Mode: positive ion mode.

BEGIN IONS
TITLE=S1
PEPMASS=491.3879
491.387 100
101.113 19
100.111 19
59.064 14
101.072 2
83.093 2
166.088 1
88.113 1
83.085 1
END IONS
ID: Low-mass fragments fit 101.072 C4H9N2O+, 100.111 C6H14N+, 88.113 C5H14N+, 83.085 C6H11+. No confident formula. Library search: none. It comes off at 5.2 min.

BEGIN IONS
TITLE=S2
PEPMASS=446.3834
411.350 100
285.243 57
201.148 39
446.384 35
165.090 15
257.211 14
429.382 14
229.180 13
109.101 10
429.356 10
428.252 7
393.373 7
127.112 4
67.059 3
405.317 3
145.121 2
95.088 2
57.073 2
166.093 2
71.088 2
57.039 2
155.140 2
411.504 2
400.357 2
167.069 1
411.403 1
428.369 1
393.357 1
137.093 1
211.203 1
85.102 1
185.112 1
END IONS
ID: Ion formula C25H52NO5+; adduct and structure open. (p = 0.99). It comes off at 4.6 min.
Peak formulas, by exact mass: 109.101 = C8H13+; 201.148 = C11H21O3+; 229.180 = C13H25O3+; 257.211 = C15H29O3+ (loss of C10H23NO2); 285.243 = C17H33O3+ (loss of C8H19NO2); 429.356 = C25H49O5+ (loss of NH3); 446.384 = C25H52NO5+ precursor

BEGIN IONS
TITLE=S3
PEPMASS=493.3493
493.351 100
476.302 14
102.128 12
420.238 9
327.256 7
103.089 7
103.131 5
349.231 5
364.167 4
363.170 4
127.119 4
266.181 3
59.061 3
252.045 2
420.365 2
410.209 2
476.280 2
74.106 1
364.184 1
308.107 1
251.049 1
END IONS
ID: Low-mass fragments fit 102.128 C6H16N+, 59.061 C2H7N2+. No confident formula. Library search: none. It comes off at 5.2 min.

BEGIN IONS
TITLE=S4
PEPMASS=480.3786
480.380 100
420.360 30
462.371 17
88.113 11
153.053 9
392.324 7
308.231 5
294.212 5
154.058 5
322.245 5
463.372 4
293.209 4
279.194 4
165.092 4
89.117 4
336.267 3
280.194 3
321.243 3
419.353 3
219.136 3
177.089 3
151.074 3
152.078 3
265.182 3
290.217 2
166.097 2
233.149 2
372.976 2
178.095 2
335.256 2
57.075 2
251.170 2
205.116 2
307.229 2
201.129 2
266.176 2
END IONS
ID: Precursor loses H2O to 462.371, C2H4O2 to 420.360. Low-mass fragments fit 166.097 C8H12N3O+, 88.113 C5H14N+. No confident formula. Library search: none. It comes off at 4.1 min.

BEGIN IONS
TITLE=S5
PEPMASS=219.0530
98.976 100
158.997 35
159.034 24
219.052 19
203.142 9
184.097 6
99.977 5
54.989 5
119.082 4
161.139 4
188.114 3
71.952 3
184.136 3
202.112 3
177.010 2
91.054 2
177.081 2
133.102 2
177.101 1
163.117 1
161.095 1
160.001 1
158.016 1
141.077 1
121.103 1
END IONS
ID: Reads as metal adduct ion. (p = 0.60). It comes off at 3.9 min.

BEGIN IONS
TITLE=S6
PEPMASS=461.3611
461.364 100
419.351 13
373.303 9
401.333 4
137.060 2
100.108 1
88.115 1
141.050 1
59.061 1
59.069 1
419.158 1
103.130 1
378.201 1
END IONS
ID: Precursor loses C2H2O to 419.351. Low-mass fragments fit 59.061 C2H7N2+. No confident formula. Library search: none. It comes off at 4.2 min.

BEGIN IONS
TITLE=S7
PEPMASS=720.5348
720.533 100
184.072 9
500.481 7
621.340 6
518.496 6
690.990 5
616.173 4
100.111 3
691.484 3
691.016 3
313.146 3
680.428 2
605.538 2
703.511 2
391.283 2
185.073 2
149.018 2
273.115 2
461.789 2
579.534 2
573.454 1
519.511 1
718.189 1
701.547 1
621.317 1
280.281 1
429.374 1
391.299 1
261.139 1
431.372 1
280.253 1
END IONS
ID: Precursor loses NH3 to 703.511. Low-mass fragments fit 100.111 C6H14N+. No confident formula. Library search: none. It comes off at 5.4 min.

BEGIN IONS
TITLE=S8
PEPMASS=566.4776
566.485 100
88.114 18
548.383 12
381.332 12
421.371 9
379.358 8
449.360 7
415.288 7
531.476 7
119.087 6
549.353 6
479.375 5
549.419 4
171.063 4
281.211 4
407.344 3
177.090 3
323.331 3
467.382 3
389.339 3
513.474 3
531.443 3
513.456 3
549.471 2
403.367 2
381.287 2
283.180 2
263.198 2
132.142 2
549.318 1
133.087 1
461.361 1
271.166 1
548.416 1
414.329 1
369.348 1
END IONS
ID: Precursor loses H2O + NH3 to 531.443. Low-mass fragments fit 133.087 C6H13O3+. No confident formula. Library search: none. It comes off at 4.4 min.

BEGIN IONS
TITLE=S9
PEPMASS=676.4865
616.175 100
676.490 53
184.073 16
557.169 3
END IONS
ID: Tentative composition C36H71NO8P+. Much of the strong signal is not assigned to this ion. It comes off at 4.9 min.

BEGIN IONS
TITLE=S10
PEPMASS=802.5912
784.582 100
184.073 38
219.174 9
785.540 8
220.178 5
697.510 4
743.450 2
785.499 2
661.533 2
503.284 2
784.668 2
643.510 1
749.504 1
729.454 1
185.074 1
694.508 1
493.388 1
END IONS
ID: C44H85NO9P+; most likely C44H84NO9P as [M+H]+. No structure assigned. (p = 0.77). It comes off at 5.3 min.
Peak formulas, by exact mass: 184.073 = C5H15NO4P+; 219.174 = C15H23O+; 784.582 = C44H83NO8P+ (loss of H2O)

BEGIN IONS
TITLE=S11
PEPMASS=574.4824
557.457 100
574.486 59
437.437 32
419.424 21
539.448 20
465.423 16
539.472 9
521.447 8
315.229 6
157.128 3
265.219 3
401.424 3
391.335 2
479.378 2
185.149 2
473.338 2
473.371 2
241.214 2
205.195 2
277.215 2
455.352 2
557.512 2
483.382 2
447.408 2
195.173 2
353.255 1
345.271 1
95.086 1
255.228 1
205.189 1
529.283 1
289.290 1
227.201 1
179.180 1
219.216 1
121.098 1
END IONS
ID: Ion formula C36H64NO4+; adduct and structure open. A better scan would help confirm this. (p = 0.90). It comes off at 4.0 min.
Ranked candidates for C36H60O4 [M+NH4]+: CCC=CCC=CCC=CCCCCCCCC(=O)OOC(=O)CCCCCCCC=CCC=CCCCCC (6%); CCC=CCC=CCC=CCCCCCCCC(=O)OC(CCCCCCC=CCC=CCCCCC)C(=O)O (4%); C=CCCCCC1C=CC(CCCCCCCC(=O)O)C(C=CCCCCCCCC(=O)O)C1CCCCC=C (3%); not listed (87%)
Peak formulas, by exact mass: 419.424 = C29H55O+ (loss of C7H9NO3); 437.437 = C29H57O2+ (loss of C7H7NO2); 539.448 = C36H59O3+ (loss of H2O + NH3); 557.457 = C36H61O4+ (loss of NH3); 574.486 = C36H64NO4+ precursor

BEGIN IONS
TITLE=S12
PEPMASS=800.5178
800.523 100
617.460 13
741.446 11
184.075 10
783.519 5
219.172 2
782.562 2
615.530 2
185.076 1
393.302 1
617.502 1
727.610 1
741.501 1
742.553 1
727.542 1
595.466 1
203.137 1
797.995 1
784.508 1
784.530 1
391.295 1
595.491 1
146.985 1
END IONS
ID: A weak lead: PC 36:6, C44H76NO8P, [M+Na]+. (p = 0.56). It comes off at 5.6 min.
Peak formulas, by exact mass: 146.985 = C4H4O4P+; 184.075 = C12H10NO+; 219.172 = C13H24NaO+; 393.302 = C24H41O4+; 617.460 = C41H61O4+ (loss of C3H15NNaO4P); 741.446 = C41H67NaO8P+ (loss of C3H9N); 783.519 = C44H75NNaO7P+•; 800.523 = C44H76NNaO8P+ precursor

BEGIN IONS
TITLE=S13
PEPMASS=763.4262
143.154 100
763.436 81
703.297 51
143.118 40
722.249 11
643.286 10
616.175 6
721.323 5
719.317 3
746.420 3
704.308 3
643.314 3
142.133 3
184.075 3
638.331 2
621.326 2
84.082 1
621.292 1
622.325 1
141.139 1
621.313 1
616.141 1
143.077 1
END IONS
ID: Low-mass fragments fit 143.154 C8H19N2+, 143.118 C7H15N2O+. No confident formula. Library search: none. It comes off at 4.7 min.

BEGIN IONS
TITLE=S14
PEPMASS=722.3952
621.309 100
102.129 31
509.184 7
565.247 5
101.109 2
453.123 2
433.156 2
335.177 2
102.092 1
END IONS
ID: Low-mass fragments fit 102.129 C6H16N+. Tentative formulas, best first: C34H60NO15+, score 0.32. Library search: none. It comes off at 4.7 min.

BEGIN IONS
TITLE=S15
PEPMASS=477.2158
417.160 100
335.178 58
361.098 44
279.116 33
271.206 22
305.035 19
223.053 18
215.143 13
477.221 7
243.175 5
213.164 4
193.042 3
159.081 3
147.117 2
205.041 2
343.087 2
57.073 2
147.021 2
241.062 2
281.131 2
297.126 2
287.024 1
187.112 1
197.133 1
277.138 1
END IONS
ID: Tentative formulas, best first: C29H34O4P+, score 0.69. If right, neutral C29H33O4P, [M+H]+. Under C29H34O4P+: assigned ions: 417.160 C26H26O3P+, 361.098 C22H18O3P+, 305.035 C18H10O3P+, 271.206 C19H27O+, 243.175 C17H23O+, 223.053 C11H12O3P+, 215.143 C15H19O+, 213.164 C16H21+. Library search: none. It comes off at 4.6 min.

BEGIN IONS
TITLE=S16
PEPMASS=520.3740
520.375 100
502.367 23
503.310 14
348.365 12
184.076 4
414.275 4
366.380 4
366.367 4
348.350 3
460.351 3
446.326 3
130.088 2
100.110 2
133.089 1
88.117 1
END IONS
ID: Likely the lipid LPC O-19:2 (C27H54NO6P, [M+H]+). A better scan would help confirm this. (p = 0.72). It comes off at 4.0 min.
Peak formulas, by exact mass: 184.076 = C12H10NO+; 348.365 = C24H46N+ (loss of C3H9O6P); 502.367 = C27H53NO5P+ (loss of H2O); 520.375 = C27H55NO6P+ precursor

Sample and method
Organism or sample type: Homo sapiens
Material: postmortem serum
Method: positive mode
Clinical group: control (non-SIDS death)
Data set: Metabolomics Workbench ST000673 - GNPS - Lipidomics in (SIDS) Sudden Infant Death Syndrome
